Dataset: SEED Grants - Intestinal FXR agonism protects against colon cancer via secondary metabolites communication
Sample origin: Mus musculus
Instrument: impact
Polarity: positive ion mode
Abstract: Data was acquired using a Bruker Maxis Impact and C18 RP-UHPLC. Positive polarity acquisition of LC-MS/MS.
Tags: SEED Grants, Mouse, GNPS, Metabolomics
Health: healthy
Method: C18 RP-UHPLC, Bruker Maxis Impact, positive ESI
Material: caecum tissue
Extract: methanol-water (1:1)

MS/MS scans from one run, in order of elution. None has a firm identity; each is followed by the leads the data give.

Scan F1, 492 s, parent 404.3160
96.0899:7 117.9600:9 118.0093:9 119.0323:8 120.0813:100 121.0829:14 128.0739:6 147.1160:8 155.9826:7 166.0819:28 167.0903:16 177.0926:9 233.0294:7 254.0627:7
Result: [M+H]+ of C25H41NO3; probably Phe-C16:0, CCCCCCCCCCCCCCCC(=O)NC(Cc1ccccc1)C(=O)O or a near isomer. Confidence 0.76.
Peak formulas, by exact mass: m/z 120.0813 C8H10N+; m/z 147.1160 C11H15+
Possible structures for C25H41NO3 [M+H]+ (probability): Phe-C16:0, CCCCCCCCCCCCCCCC(=O)NC(Cc1ccccc1)C(=O)O 0.47; not listed 0.53

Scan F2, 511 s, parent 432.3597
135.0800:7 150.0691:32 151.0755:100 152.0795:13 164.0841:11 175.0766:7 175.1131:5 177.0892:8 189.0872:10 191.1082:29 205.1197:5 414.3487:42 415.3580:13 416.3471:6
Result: Neutral losses: H2O to 414.3487. Low-mass fragments fit 151.0755 C9H11O2+.

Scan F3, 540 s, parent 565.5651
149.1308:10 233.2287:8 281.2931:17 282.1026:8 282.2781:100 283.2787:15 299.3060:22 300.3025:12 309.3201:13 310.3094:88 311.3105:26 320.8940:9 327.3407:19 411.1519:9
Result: [M+H]+ of C36H72N2O2; a weak lead is N-[2-(hexadecanoylamino)ethyl]octadecanamide, CCCCCCCCCCCCCCCCCC(=O)NCCNC(=O)CCCCCCCCCCCCCCC or something close to it. This scan alone may not settle the call. Confidence 0.68.
Peak formulas, by exact mass: m/z 282.2781 C18H36NO+; m/z 299.3060 C18H39N2O+; m/z 310.3094 C20H40NO+
Possible structures for C36H72N2O2 [M+H]+ (probability): N-[2-(hexadecanoylamino)ethyl]octadecanamide, CCCCCCCCCCCCCCCCCC(=O)NCCNC(=O)CCCCCCCCCCCCCCC 0.68; not listed 0.32

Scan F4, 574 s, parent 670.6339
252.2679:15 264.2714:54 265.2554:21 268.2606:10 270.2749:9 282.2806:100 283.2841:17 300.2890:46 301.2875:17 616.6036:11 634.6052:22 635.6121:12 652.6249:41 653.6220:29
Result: The ion is C41H84NO5+. This scan alone may not settle the call.

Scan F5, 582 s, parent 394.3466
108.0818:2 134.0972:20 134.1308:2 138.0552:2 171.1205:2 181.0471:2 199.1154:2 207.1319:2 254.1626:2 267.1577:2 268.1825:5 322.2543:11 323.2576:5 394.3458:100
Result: [M+H]+ of C28H43N; a weak lead is DODPA, CC(C)(C)CC(C)(C)c1ccc(Nc2ccc(C(C)(C)CC(C)(C)C)cc2)cc1 or something close to it.

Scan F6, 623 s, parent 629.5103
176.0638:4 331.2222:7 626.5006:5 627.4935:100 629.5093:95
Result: Formula candidates: C35H69N2O7+ (score 0.16, explains 47%).

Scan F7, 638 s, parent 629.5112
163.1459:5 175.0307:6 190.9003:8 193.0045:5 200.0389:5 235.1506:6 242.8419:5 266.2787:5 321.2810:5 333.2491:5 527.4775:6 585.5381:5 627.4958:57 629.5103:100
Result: Tentative composition C38H70NaO5+.

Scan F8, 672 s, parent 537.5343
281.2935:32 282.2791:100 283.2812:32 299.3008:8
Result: Likely formula C34H68N2O2 ([M+H]+, ion C34H69N2O2+). This scan alone may not settle the call. Confidence 0.93.
Peak formulas, by exact mass: m/z 282.2791 C18H36NO+
Possible structures for C34H68N2O2 [M+H]+ (probability): N-[2-(hexadecanoylamino)ethyl]hexadecanamide, CCCCCCCCCCCCCCCC(=O)NCCNC(=O)CCCCCCCCCCCCCCC 0.45; not listed 0.55

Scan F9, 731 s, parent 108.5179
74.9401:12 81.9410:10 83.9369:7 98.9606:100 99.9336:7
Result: Reads as inorganic or metal-containing ion. Confidence 0.80.

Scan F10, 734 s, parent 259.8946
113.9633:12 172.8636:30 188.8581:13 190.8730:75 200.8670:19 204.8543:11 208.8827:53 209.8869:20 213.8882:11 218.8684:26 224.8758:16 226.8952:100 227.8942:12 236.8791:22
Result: Reads as inorganic or metal-containing ion. Confidence 0.80.

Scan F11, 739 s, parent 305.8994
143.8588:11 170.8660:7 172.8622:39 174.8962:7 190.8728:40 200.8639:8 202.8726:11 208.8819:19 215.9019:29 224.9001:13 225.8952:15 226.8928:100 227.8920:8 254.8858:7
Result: Reads as inorganic or metal-containing ion. Confidence 0.80.

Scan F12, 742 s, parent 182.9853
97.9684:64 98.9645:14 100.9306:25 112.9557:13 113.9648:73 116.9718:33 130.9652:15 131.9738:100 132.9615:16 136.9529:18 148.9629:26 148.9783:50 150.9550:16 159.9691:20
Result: Reads as inorganic or metal-containing ion. Confidence 0.80.

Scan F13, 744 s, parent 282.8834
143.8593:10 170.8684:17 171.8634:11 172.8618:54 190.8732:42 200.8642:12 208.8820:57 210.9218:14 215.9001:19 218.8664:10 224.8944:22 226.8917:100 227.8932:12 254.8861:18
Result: Reads as inorganic or metal-containing ion. Confidence 0.80.

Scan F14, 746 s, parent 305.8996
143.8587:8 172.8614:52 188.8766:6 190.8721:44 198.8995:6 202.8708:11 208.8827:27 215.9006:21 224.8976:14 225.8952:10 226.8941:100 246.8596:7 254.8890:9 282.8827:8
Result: Reads as inorganic or metal-containing ion. Confidence 0.80.

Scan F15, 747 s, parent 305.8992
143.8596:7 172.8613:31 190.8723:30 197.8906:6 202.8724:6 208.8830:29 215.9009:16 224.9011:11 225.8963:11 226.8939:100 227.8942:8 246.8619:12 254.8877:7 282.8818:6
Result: Reads as inorganic or metal-containing ion. Confidence 0.80.

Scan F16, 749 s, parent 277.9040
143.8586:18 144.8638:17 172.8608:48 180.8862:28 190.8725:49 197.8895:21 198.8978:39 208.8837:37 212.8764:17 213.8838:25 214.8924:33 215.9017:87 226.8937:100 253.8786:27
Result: Reads as inorganic or metal-containing ion. Confidence 0.80.

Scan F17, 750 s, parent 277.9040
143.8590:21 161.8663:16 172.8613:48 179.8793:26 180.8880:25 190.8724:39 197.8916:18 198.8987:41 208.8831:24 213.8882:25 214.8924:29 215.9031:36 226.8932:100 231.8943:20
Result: Reads as inorganic or metal-containing ion. Confidence 0.80.
